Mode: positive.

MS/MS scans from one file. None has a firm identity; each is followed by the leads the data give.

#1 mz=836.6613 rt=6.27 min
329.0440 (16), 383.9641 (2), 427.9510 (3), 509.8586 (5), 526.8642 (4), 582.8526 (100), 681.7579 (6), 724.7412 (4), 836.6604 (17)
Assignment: Best ion formula, uncertain: C49H90NO9+. Some main peaks are unassigned, so the spectrum may be mixed.

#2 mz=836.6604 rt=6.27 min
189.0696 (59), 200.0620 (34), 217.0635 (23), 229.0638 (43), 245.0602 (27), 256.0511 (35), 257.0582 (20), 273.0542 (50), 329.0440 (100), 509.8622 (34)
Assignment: Best ion formula, uncertain: C49H90NO9+. A better scan would help confirm this.

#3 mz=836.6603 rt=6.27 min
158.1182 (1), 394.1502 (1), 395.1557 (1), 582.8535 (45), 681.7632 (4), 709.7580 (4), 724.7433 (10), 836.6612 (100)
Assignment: Best ion formula, uncertain: C49H90NO9+. A better scan would help confirm this.

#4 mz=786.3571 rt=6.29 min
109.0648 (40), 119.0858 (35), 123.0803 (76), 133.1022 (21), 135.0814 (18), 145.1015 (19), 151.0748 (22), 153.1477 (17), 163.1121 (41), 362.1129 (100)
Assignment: Tentatively Rifaximin, COC1C=COC2(C)Oc3c(C)c(O)c4c(O)c(c5c(nc6cc(C)ccn65)c4c3C2=O)NC(=O)C(C)=CC=CC(C)C(O)C(C)C(O)C(C)C(OC(C)=O)C1C (C43H51N3O11, [M+H]+). Likely class: Macrolactams.
Possible structures for C43H51N3O11 [M+H]+ (probability): 58% Rifaximin, COC1C=COC2(C)Oc3c(C)c(O)c4c(O)c(c5c(nc6cc(C)ccn65)c4c3C2=O)NC(=O)C(C)=CC=CC(C)C(O)C(C)C(O)C(C)C(OC(C)=O)C1C; 10% COC1C=COC2(C)Oc3c(C)c(O)c4c(c3C2=O)C(=N)C(Nc2ccccc2)=C(NC(=O)C(C)=CC=CC(C)C(O)C(C)C(O)C(C)C(OC(C)=O)C1C)C4=O; 4% CCc1ccn2c(c1)nc1c3c4c5cc(O)c3c(O)c(c12)NC(=O)C(C)=CC=CC(C)C(O)C(C)C(O)C(C)C(OC(C)=O)C(C)C(OC)C=COC(C)(O5)C4=O; 4% CC(=O)OC1C(C)C(CO)C=COC2(C)Oc3c(C)c(O)c4c(O)c(c5c(nc6cc(C)ccn65)c4c3C2=O)NC(=O)C(C)=CC=CC(C)C(O)C(C)C(O)C1C; 24% not listed
Peaks: 109.0648 = C7H9O+; 119.0858 = C9H11+; 123.0803 = C8H11O+; 133.1022 = C10H13+; 135.0814 = C9H11O+; 145.1015 = C11H13+; 151.0748 = C9H11O2+; 163.1121 = C11H15O+; 362.1129 = C20H16N3O4+

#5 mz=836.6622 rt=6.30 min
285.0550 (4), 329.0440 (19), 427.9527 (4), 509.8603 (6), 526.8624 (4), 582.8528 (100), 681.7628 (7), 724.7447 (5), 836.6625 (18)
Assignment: Best ion formula, uncertain: C49H90NO9+. Some main peaks are unassigned, so the spectrum may be mixed.

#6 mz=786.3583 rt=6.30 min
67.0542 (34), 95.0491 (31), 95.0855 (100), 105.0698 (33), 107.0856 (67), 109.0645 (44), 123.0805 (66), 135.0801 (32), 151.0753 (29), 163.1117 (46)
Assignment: Tentatively Rifaximin, COC1C=COC2(C)Oc3c(C)c(O)c4c(O)c(c5c(nc6cc(C)ccn65)c4c3C2=O)NC(=O)C(C)=CC=CC(C)C(O)C(C)C(O)C(C)C(OC(C)=O)C1C (C43H51N3O11, [M+H]+). Likely class: Macrolactams.
Possible structures for C43H51N3O11 [M+H]+ (probability): 56% Rifaximin, COC1C=COC2(C)Oc3c(C)c(O)c4c(O)c(c5c(nc6cc(C)ccn65)c4c3C2=O)NC(=O)C(C)=CC=CC(C)C(O)C(C)C(O)C(C)C(OC(C)=O)C1C; 13% COC1C=COC2(C)Oc3c(C)c(O)c4c(c3C2=O)C(=N)C(Nc2ccccc2)=C(NC(=O)C(C)=CC=CC(C)C(O)C(C)C(O)C(C)C(OC(C)=O)C1C)C4=O; 5% CC(=O)OC1C(C)C(CO)C=COC2(C)Oc3c(C)c(O)c4c(O)c(c5c(nc6cc(C)ccn65)c4c3C2=O)NC(=O)C(C)=CC=CC(C)C(O)C(C)C(O)C1C; 3% CCc1ccn2c(c1)nc1c3c4c5cc(O)c3c(O)c(c12)NC(=O)C(C)=CC=CC(C)C(O)C(C)C(O)C(C)C(OC(C)=O)C(C)C(OC)C=COC(C)(O5)C4=O; 23% not listed
Peaks: 67.0542 = C5H7+; 95.0491 = C6H7O+; 95.0855 = C7H11+; 105.0698 = C8H9+; 107.0856 = C8H11+; 109.0645 = C7H9O+; 123.0805 = C8H11O+; 135.0801 = C9H11O+; 151.0753 = C9H11O2+; 163.1117 = C11H15O+

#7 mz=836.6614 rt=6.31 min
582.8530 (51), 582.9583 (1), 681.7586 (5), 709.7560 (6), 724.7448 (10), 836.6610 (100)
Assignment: Best ion formula, uncertain: C49H90NO9+. A better scan would help confirm this.

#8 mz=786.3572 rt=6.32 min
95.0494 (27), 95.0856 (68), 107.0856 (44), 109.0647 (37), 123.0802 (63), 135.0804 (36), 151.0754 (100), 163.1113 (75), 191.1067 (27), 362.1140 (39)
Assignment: Likely Rifaximin, COC1C=COC2(C)Oc3c(C)c(O)c4c(O)c(c5c(nc6cc(C)ccn65)c4c3C2=O)NC(=O)C(C)=CC=CC(C)C(O)C(C)C(O)C(C)C(OC(C)=O)C1C (C43H51N3O11, [M+H]+). Likely class: Macrolactams.
Possible structures for C43H51N3O11 [M+H]+ (probability): 79% Rifaximin, COC1C=COC2(C)Oc3c(C)c(O)c4c(O)c(c5c(nc6cc(C)ccn65)c4c3C2=O)NC(=O)C(C)=CC=CC(C)C(O)C(C)C(O)C(C)C(OC(C)=O)C1C; 4% COC1C=COC2(C)Oc3c(C)c(O)c4c(c3C2=O)C(=N)C(Nc2ccccc2)=C(NC(=O)C(C)=CC=CC(C)C(O)C(C)C(O)C(C)C(OC(C)=O)C1C)C4=O; 17% not listed
Peaks: 95.0494 = C6H7O+; 95.0856 = C7H11+; 107.0856 = C8H11+; 109.0647 = C7H9O+; 123.0802 = C8H11O+; 135.0804 = C9H11O+; 151.0754 = C9H11O2+; 163.1113 = C11H15O+; 191.1067 = C12H15O2+; 362.1140 = C20H16N3O4+

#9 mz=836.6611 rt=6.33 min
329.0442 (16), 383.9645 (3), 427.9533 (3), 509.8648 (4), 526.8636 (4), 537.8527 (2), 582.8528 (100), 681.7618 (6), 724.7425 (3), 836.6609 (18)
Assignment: Best ion formula, uncertain: C49H90NO9+. Some main peaks are unassigned, so the spectrum may be mixed.

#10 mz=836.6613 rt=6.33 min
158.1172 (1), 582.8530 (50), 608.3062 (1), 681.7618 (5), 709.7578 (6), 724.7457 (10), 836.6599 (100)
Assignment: Best ion formula, uncertain: C49H90NO9+. A better scan would help confirm this.

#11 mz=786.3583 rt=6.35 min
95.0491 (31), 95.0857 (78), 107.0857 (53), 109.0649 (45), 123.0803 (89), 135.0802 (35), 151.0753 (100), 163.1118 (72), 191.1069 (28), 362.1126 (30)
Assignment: Likely Rifaximin, COC1C=COC2(C)Oc3c(C)c(O)c4c(O)c(c5c(nc6cc(C)ccn65)c4c3C2=O)NC(=O)C(C)=CC=CC(C)C(O)C(C)C(O)C(C)C(OC(C)=O)C1C (C43H51N3O11, [M+H]+). Likely class: Macrolactams.
Possible structures for C43H51N3O11 [M+H]+ (probability): 79% Rifaximin, COC1C=COC2(C)Oc3c(C)c(O)c4c(O)c(c5c(nc6cc(C)ccn65)c4c3C2=O)NC(=O)C(C)=CC=CC(C)C(O)C(C)C(O)C(C)C(OC(C)=O)C1C; 4% COC1C=COC2(C)Oc3c(C)c(O)c4c(c3C2=O)C(=N)C(Nc2ccccc2)=C(NC(=O)C(C)=CC=CC(C)C(O)C(C)C(O)C(C)C(OC(C)=O)C1C)C4=O; 17% not listed
Peaks: 95.0491 = C6H7O+; 95.0857 = C7H11+; 107.0857 = C8H11+; 109.0649 = C7H9O+; 123.0803 = C8H11O+; 135.0802 = C9H11O+; 151.0753 = C9H11O2+; 163.1118 = C11H15O+; 191.1069 = C12H15O2+; 362.1126 = C20H16N3O4+

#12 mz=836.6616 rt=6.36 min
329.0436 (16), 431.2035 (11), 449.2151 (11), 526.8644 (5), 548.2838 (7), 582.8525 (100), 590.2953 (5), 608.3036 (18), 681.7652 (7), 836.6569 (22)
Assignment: Best ion formula, uncertain: C49H90NO9+. A better scan would help confirm this. Some main peaks are unassigned, so the spectrum may be mixed.

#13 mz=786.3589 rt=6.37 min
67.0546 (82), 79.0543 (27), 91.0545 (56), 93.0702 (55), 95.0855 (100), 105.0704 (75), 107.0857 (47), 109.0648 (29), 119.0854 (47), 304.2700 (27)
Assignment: [M+H]+ of C43H51N3O11; probably Rifaximin, COC1C=COC2(C)Oc3c(C)c(O)c4c(O)c(c5c(nc6cc(C)ccn65)c4c3C2=O)NC(=O)C(C)=CC=CC(C)C(O)C(C)C(O)C(C)C(OC(C)=O)C1C or a near isomer.
Possible structures for C43H51N3O11 [M+H]+ (probability): 43% Rifaximin, COC1C=COC2(C)Oc3c(C)c(O)c4c(O)c(c5c(nc6cc(C)ccn65)c4c3C2=O)NC(=O)C(C)=CC=CC(C)C(O)C(C)C(O)C(C)C(OC(C)=O)C1C; 9% COC1C=COC2(C)Oc3c(C)c(=O)c4c(O)c(c5oc6ccc(N(C)C)cc6nc5c4c3C2=O)NC(=O)C(C)=CC=CC(C)C(O)C(C)C(O)C(C)C(O)C1C; 3% COC1C=COC2(C)Oc3c(C)c(O)c4c(O)c(c5c(nc6ccc(C)cn65)c4c3C2=O)NC(=O)C(C)=CC=CC(C)C(O)C(C)C(O)C(C)C(OC(C)=O)C1C; 45% not listed
Peaks: 67.0546 = C5H7+; 79.0543 = C6H7+; 91.0545 = C7H7+; 93.0702 = C7H9+; 95.0855 = C7H11+; 105.0704 = C8H9+; 107.0857 = C8H11+; 109.0648 = C7H9O+; 119.0854 = C9H11+

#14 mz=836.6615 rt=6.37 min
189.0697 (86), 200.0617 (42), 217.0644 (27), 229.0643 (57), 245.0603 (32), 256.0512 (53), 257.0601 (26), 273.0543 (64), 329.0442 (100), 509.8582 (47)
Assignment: Best ion formula, uncertain: C49H90NO9+. A better scan would help confirm this.

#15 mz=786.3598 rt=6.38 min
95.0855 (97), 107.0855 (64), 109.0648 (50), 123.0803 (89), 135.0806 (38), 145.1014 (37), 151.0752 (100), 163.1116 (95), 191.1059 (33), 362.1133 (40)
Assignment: Likely Rifaximin, COC1C=COC2(C)Oc3c(C)c(O)c4c(O)c(c5c(nc6cc(C)ccn65)c4c3C2=O)NC(=O)C(C)=CC=CC(C)C(O)C(C)C(O)C(C)C(OC(C)=O)C1C (C43H51N3O11, [M+H]+). Likely class: Macrolactams.
Possible structures for C43H51N3O11 [M+H]+ (probability): 80% Rifaximin, COC1C=COC2(C)Oc3c(C)c(O)c4c(O)c(c5c(nc6cc(C)ccn65)c4c3C2=O)NC(=O)C(C)=CC=CC(C)C(O)C(C)C(O)C(C)C(OC(C)=O)C1C; 4% COC1C=COC2(C)Oc3c(C)c(O)c4c(c3C2=O)C(=N)C(Nc2ccccc2)=C(NC(=O)C(C)=CC=CC(C)C(O)C(C)C(O)C(C)C(OC(C)=O)C1C)C4=O; 16% not listed
Peaks: 95.0855 = C7H11+; 107.0855 = C8H11+; 109.0648 = C7H9O+; 123.0803 = C8H11O+; 135.0806 = C9H11O+; 145.1014 = C11H13+; 151.0752 = C9H11O2+; 163.1116 = C11H15O+; 191.1059 = C12H15O2+; 362.1133 = C20H16N3O4+

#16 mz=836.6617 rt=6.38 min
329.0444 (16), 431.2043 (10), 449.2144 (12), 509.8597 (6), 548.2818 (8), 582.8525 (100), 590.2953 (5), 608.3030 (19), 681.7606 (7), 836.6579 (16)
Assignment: Best ion formula, uncertain: C49H90NO9+. A better scan would help confirm this. Some main peaks are unassigned, so the spectrum may be mixed.

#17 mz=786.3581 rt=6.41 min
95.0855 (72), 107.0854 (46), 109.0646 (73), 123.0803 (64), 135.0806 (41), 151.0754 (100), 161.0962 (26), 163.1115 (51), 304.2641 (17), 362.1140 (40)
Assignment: Tentatively Rifaximin, COC1C=COC2(C)Oc3c(C)c(O)c4c(O)c(c5c(nc6cc(C)ccn65)c4c3C2=O)NC(=O)C(C)=CC=CC(C)C(O)C(C)C(O)C(C)C(OC(C)=O)C1C (C43H51N3O11, [M+H]+). Likely class: Macrolactams.
Possible structures for C43H51N3O11 [M+H]+ (probability): 61% Rifaximin, COC1C=COC2(C)Oc3c(C)c(O)c4c(O)c(c5c(nc6cc(C)ccn65)c4c3C2=O)NC(=O)C(C)=CC=CC(C)C(O)C(C)C(O)C(C)C(OC(C)=O)C1C; 13% COC1C=COC2(C)Oc3c(C)c(O)c4c(c3C2=O)C(=N)C(Nc2ccccc2)=C(NC(=O)C(C)=CC=CC(C)C(O)C(C)C(O)C(C)C(OC(C)=O)C1C)C4=O; 5% CC(=O)OC1C(C)C(CO)C=COC2(C)Oc3c(C)c(O)c4c(O)c(c5c(nc6cc(C)ccn65)c4c3C2=O)NC(=O)C(C)=CC=CC(C)C(O)C(C)C(O)C1C; 3% COC1C=COC2(C)Oc3c(C)c(O)c4c(O)c(c5c(nc6c(C)cccn65)c4c3C2=O)NC(=O)C(C)=CC=CC(C)C(O)C(C)C(O)C(C)C(OC(C)=O)C1C; 18% not listed
Peaks: 95.0855 = C7H11+; 107.0854 = C8H11+; 109.0646 = C7H9O+; 123.0803 = C8H11O+; 135.0806 = C9H11O+; 151.0754 = C9H11O2+; 161.0962 = C11H13O+; 163.1115 = C11H15O+; 304.2641 = C20H34NO+; 362.1140 = C20H16N3O4+

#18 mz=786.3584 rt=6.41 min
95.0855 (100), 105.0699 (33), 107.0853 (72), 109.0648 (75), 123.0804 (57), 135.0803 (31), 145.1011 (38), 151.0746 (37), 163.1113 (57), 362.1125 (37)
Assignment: Tentatively Rifaximin, COC1C=COC2(C)Oc3c(C)c(O)c4c(O)c(c5c(nc6cc(C)ccn65)c4c3C2=O)NC(=O)C(C)=CC=CC(C)C(O)C(C)C(O)C(C)C(OC(C)=O)C1C (C43H51N3O11, [M+H]+). Likely class: Macrolactams.
Possible structures for C43H51N3O11 [M+H]+ (probability): 56% Rifaximin, COC1C=COC2(C)Oc3c(C)c(O)c4c(O)c(c5c(nc6cc(C)ccn65)c4c3C2=O)NC(=O)C(C)=CC=CC(C)C(O)C(C)C(O)C(C)C(OC(C)=O)C1C; 13% COC1C=COC2(C)Oc3c(C)c(O)c4c(c3C2=O)C(=N)C(Nc2ccccc2)=C(NC(=O)C(C)=CC=CC(C)C(O)C(C)C(O)C(C)C(OC(C)=O)C1C)C4=O; 5% CC(=O)OC1C(C)C(CO)C=COC2(C)Oc3c(C)c(O)c4c(O)c(c5c(nc6cc(C)ccn65)c4c3C2=O)NC(=O)C(C)=CC=CC(C)C(O)C(C)C(O)C1C; 3% CCc1ccn2c(c1)nc1c3c4c5cc(O)c3c(O)c(c12)NC(=O)C(C)=CC=CC(C)C(O)C(C)C(O)C(C)C(OC(C)=O)C(C)C(OC)C=COC(C)(O5)C4=O; 23% not listed
Peaks: 95.0855 = C7H11+; 105.0699 = C8H9+; 107.0853 = C8H11+; 109.0648 = C7H9O+; 123.0804 = C8H11O+; 135.0803 = C9H11O+; 145.1011 = C11H13+; 151.0746 = C9H11O2+; 163.1113 = C11H15O+; 362.1125 = C20H16N3O4+

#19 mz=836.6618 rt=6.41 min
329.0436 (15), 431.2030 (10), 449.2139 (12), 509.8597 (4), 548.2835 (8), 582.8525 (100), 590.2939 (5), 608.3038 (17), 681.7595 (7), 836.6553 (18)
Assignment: Best ion formula, uncertain: C49H90NO9+. A better scan would help confirm this. Some main peaks are unassigned, so the spectrum may be mixed.

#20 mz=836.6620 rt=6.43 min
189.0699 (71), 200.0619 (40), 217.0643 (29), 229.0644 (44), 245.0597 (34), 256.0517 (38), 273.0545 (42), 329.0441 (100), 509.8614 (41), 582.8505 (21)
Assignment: Best ion formula, uncertain: C49H90NO9+. A better scan would help confirm this.

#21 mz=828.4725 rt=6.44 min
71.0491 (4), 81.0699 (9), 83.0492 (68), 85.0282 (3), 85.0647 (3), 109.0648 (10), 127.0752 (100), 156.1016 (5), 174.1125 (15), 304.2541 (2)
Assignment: Tentatively josamycin, COC1C(OC(C)=O)CC(=O)OC(C)CC=CC=CC(O)C(C)CC(CC=O)C1OC1OC(C)C(OC2CC(C)(O)C(OC(=O)CC(C)C)C(C)O2)C(N(C)C)C1O (C42H69NO15, [M+H]+). Likely class: Carboxylic acids and derivatives.
Possible structures for C42H69NO15 [M+H]+ (probability): 51% josamycin, COC1C(OC(C)=O)CC(=O)OC(C)CC=CC=CC(O)C(C)CC(CC=O)C1OC1OC(C)C(OC2CC(C)(O)C(OC(=O)CC(C)C)C(C)O2)C(N(C)C)C1O; 9% COC1C(OC(C)=O)CC(=O)OC(C)CC=CC=CC(O)C(C)CC(CC=O)C1OC1OC(C)C(OC2CC(C)(OC(=O)CC(C)C)C(O)C(C)O2)C(N(C)C)C1O; 8% CCCC(=O)OC1C(C)OC(OC2C(C)OC(OC3C(CC=O)CC(C)C(O)C=CC=CCC(C)OC(=O)CC(OC(=O)CC)C3OC)C(O)C2N(C)C)CC1(C)O; 4% CCCC(=O)OC1CC(=O)OC(C)CC=CC=CC(O)C(C)CC(CC=O)C(OC2OC(C)C(OC3CC(C)(O)C(OC(=O)CC)C(C)O3)C(N(C)C)C2O)C1OC; 28% not listed
Peaks: 81.0699 = C6H9+; 83.0492 = C5H7O+; 109.0648 = C7H9O+; 127.0752 = C7H11O2+; 156.1016 = C8H14NO2+; 174.1125 = C8H16NO3+

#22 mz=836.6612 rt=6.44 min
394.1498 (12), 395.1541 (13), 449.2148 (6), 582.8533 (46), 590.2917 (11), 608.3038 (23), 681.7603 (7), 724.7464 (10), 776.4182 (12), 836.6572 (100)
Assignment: Best ion formula, uncertain: C49H90NO9+. A better scan would help confirm this.

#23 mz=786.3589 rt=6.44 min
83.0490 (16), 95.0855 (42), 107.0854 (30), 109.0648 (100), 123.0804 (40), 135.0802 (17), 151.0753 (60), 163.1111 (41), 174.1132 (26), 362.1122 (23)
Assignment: Tentatively Rifaximin, COC1C=COC2(C)Oc3c(C)c(O)c4c(O)c(c5c(nc6cc(C)ccn65)c4c3C2=O)NC(=O)C(C)=CC=CC(C)C(O)C(C)C(O)C(C)C(OC(C)=O)C1C (C43H51N3O11, [M+H]+).
Possible structures for C43H51N3O11 [M+H]+ (probability): 61% Rifaximin, COC1C=COC2(C)Oc3c(C)c(O)c4c(O)c(c5c(nc6cc(C)ccn65)c4c3C2=O)NC(=O)C(C)=CC=CC(C)C(O)C(C)C(O)C(C)C(OC(C)=O)C1C; 13% COC1C=COC2(C)Oc3c(C)c(O)c4c(c3C2=O)C(=N)C(Nc2ccccc2)=C(NC(=O)C(C)=CC=CC(C)C(O)C(C)C(O)C(C)C(OC(C)=O)C1C)C4=O; 5% CC(=O)OC1C(C)C(CO)C=COC2(C)Oc3c(C)c(O)c4c(O)c(c5c(nc6cc(C)ccn65)c4c3C2=O)NC(=O)C(C)=CC=CC(C)C(O)C(C)C(O)C1C; 3% COC1C=COC2(C)Oc3c(C)c(O)c4c(O)c(c5c(nc6c(C)cccn65)c4c3C2=O)NC(=O)C(C)=CC=CC(C)C(O)C(C)C(O)C(C)C(OC(C)=O)C1C; 18% not listed
Peaks: 83.0490 = C5H7O+; 95.0855 = C7H11+; 107.0854 = C8H11+; 109.0648 = C7H9O+; 123.0804 = C8H11O+; 135.0802 = C9H11O+; 151.0753 = C9H11O2+; 163.1111 = C11H15O+; 174.1132 = C8H16NO3+

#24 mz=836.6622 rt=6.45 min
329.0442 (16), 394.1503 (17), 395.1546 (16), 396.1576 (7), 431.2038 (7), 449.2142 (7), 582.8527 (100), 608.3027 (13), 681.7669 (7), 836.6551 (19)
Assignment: Best ion formula, uncertain: C49H90NO9+. A better scan would help confirm this. Some main peaks are unassigned, so the spectrum may be mixed.

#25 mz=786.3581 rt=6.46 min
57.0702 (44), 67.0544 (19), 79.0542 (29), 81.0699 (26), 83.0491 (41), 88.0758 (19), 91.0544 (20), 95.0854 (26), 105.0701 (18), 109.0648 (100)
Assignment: [M+H]+ of C43H51N3O11; probably Rifaximin, COC1C=COC2(C)Oc3c(C)c(O)c4c(O)c(c5c(nc6cc(C)ccn65)c4c3C2=O)NC(=O)C(C)=CC=CC(C)C(O)C(C)C(O)C(C)C(OC(C)=O)C1C or a near isomer.
Possible structures for C43H51N3O11 [M+H]+ (probability): 42% Rifaximin, COC1C=COC2(C)Oc3c(C)c(O)c4c(O)c(c5c(nc6cc(C)ccn65)c4c3C2=O)NC(=O)C(C)=CC=CC(C)C(O)C(C)C(O)C(C)C(OC(C)=O)C1C; 13% COC1C=COC2(C)Oc3c(C)c(O)c4c(c3C2=O)C(N)=C(Nc2ccccc2)C(=NC(=O)C(C)=CC=CC(C)C(O)C(C)C(O)C(C)C(OC(C)=O)C1C)C4=O; 4% COC1C=COC2(C)Oc3c(C)c(O)c4c(O)c(c5c(nc6cc(C)ccn65)c4c3C2=O)NC(=O)C(C)=CC=CC(C)C(O)C(C)C(O)CC(C)(OC(C)=O)C1C; 4% COC1C=COC2(C)Oc3c(C)c(O)c4c(O)c(c5c(nc6cc(C)ccn65)c4c3C2=O)NC(=O)C(C)=CC=CC(C)C(O)C(C)C(O)C2CC2(OC(C)O)C1C; 3% COC(=O)C1C(C)C(OC)C=COC2(C)Oc3c(C)c(O)c4c(O)c(c5c(nc6cc(C)ccn65)c4c3C2=O)NC(=O)C(C)=CC=CC(C)C(O)C(C)C(O)C1C; 34% not listed
Peaks: 57.0702 = C4H9+; 67.0544 = C5H7+; 79.0542 = C6H7+; 81.0699 = C6H9+; 83.0491 = C5H7O+; 88.0758 = C4H10NO+; 91.0544 = C7H7+; 95.0854 = C7H11+; 105.0701 = C8H9+; 109.0648 = C7H9O+

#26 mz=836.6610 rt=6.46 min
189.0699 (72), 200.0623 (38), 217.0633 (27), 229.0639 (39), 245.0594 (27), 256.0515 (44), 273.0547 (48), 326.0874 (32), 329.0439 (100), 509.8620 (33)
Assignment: Best ion formula, uncertain: C49H90NO9+. A better scan would help confirm this.

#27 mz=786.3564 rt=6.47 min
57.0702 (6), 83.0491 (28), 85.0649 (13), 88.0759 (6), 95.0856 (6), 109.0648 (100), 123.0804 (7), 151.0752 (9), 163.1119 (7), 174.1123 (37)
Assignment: Tentatively Rifaximin, COC1C=COC2(C)Oc3c(C)c(O)c4c(O)c(c5c(nc6cc(C)ccn65)c4c3C2=O)NC(=O)C(C)=CC=CC(C)C(O)C(C)C(O)C(C)C(OC(C)=O)C1C (C43H51N3O11, [M+H]+). Likely class: Macrolactams.
Possible structures for C43H51N3O11 [M+H]+ (probability): 65% Rifaximin, COC1C=COC2(C)Oc3c(C)c(O)c4c(O)c(c5c(nc6cc(C)ccn65)c4c3C2=O)NC(=O)C(C)=CC=CC(C)C(O)C(C)C(O)C(C)C(OC(C)=O)C1C; 9% COC1C=COC2(C)Oc3c(C)c(O)c4c(c3C2=O)C(N)=C(Nc2ccccc2)C(=NC(=O)C(C)=CC=CC(C)C(O)C(C)C(O)C(C)C(OC(C)=O)C1C)C4=O; 5% COC(=O)C1C(C)C(OC)C=COC2(C)Oc3c(C)c(O)c4c(O)c(c5c(nc6cc(C)ccn65)c4c3C2=O)NC(=O)C(C)=CC=CC(C)C(O)C(C)C(O)C1C; 3% CCc1ccn2c(c1)nc1c3c4c5cc(O)c3c(O)c(c12)NC(=O)C(C)=CC=CC(C)C(O)C(C)C(O)C(C)C(OC(C)=O)C(C)C(OC)C=COC(C)(O5)C4=O; 18% not listed
Peaks: 57.0702 = C4H9+; 83.0491 = C5H7O+; 85.0649 = C5H9O+; 88.0759 = C4H10NO+; 95.0856 = C7H11+; 109.0648 = C7H9O+; 123.0804 = C8H11O+; 151.0752 = C9H11O2+; 163.1119 = C11H15O+; 174.1123 = C8H16NO3+

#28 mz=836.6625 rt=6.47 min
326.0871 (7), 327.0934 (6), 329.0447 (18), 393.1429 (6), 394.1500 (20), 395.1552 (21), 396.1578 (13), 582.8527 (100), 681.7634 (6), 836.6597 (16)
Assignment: Best ion formula, uncertain: C49H90NO9+. A better scan would help confirm this. Some main peaks are unassigned, so the spectrum may be mixed.

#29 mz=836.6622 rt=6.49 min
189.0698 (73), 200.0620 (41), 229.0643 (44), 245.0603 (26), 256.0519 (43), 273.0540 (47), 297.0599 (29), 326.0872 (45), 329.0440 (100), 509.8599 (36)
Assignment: Best ion formula, uncertain: C49H90NO9+. A better scan would help confirm this.

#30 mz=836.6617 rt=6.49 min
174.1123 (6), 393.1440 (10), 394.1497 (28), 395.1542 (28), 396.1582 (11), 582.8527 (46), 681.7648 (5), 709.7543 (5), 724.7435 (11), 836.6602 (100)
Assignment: Best ion formula, uncertain: C49H90NO9+. A better scan would help confirm this.

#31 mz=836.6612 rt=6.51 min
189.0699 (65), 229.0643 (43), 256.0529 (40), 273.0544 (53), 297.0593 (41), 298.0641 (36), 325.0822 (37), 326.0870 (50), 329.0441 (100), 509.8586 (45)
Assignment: Best ion formula, uncertain: C49H90NO9+. A better scan would help confirm this.

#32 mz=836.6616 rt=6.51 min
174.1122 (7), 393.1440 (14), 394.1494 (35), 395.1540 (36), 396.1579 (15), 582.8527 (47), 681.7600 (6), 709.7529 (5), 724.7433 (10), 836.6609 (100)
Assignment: Best ion formula, uncertain: C49H90NO9+. A better scan would help confirm this.

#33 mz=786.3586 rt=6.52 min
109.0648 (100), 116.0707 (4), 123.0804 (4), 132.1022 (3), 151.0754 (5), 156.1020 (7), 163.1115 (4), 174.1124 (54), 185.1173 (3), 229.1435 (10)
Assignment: Tentatively Rifaximin, COC1C=COC2(C)Oc3c(C)c(O)c4c(O)c(c5c(nc6cc(C)ccn65)c4c3C2=O)NC(=O)C(C)=CC=CC(C)C(O)C(C)C(O)C(C)C(OC(C)=O)C1C (C43H51N3O11, [M+H]+). Likely class: Macrolactams.
Possible structures for C43H51N3O11 [M+H]+ (probability): 68% Rifaximin, COC1C=COC2(C)Oc3c(C)c(O)c4c(O)c(c5c(nc6cc(C)ccn65)c4c3C2=O)NC(=O)C(C)=CC=CC(C)C(O)C(C)C(O)C(C)C(OC(C)=O)C1C; 9% COC1C=COC2(C)Oc3c(C)c(O)c4c(c3C2=O)C(N)=C(Nc2ccccc2)C(=NC(=O)C(C)=CC=CC(C)C(O)C(C)C(O)C(C)C(OC(C)=O)C1C)C4=O; 5% COC(=O)C1C(C)C(OC)C=COC2(C)Oc3c(C)c(O)c4c(O)c(c5c(nc6cc(C)ccn65)c4c3C2=O)NC(=O)C(C)=CC=CC(C)C(O)C(C)C(O)C1C; 3% CCc1ccn2c(c1)nc1c3c4c5cc(O)c3c(O)c(c12)NC(=O)C(C)=CC=CC(C)C(O)C(C)C(O)C(C)C(OC(C)=O)C(C)C(OC)C=COC(C)(O5)C4=O; 15% not listed
Peaks: 109.0648 = C7H9O+; 116.0707 = C5H10NO2+; 151.0754 = C9H11O2+; 156.1020 = C8H14NO2+; 163.1115 = C11H15O+; 174.1124 = C8H16NO3+; 229.1435 = C12H21O4+

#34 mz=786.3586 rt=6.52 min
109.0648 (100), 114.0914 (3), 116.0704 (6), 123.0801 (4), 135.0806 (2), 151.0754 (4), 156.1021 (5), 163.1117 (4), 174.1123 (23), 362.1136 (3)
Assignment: Tentatively Rifaximin, COC1C=COC2(C)Oc3c(C)c(O)c4c(O)c(c5c(nc6cc(C)ccn65)c4c3C2=O)NC(=O)C(C)=CC=CC(C)C(O)C(C)C(O)C(C)C(OC(C)=O)C1C (C43H51N3O11, [M+H]+).
Possible structures for C43H51N3O11 [M+H]+ (probability): 68% Rifaximin, COC1C=COC2(C)Oc3c(C)c(O)c4c(O)c(c5c(nc6cc(C)ccn65)c4c3C2=O)NC(=O)C(C)=CC=CC(C)C(O)C(C)C(O)C(C)C(OC(C)=O)C1C; 9% COC1C=COC2(C)Oc3c(C)c(O)c4c(c3C2=O)C(N)=C(Nc2ccccc2)C(=NC(=O)C(C)=CC=CC(C)C(O)C(C)C(O)C(C)C(OC(C)=O)C1C)C4=O; 5% COC(=O)C1C(C)C(OC)C=COC2(C)Oc3c(C)c(O)c4c(O)c(c5c(nc6cc(C)ccn65)c4c3C2=O)NC(=O)C(C)=CC=CC(C)C(O)C(C)C(O)C1C; 3% CCc1ccn2c(c1)nc1c3c4c5cc(O)c3c(O)c(c12)NC(=O)C(C)=CC=CC(C)C(O)C(C)C(O)C(C)C(OC(C)=O)C(C)C(OC)C=COC(C)(O5)C4=O; 15% not listed
Peaks: 109.0648 = C7H9O+; 116.0704 = C5H10NO2+; 151.0754 = C9H11O2+; 156.1021 = C8H14NO2+; 163.1117 = C11H15O+; 174.1123 = C8H16NO3+
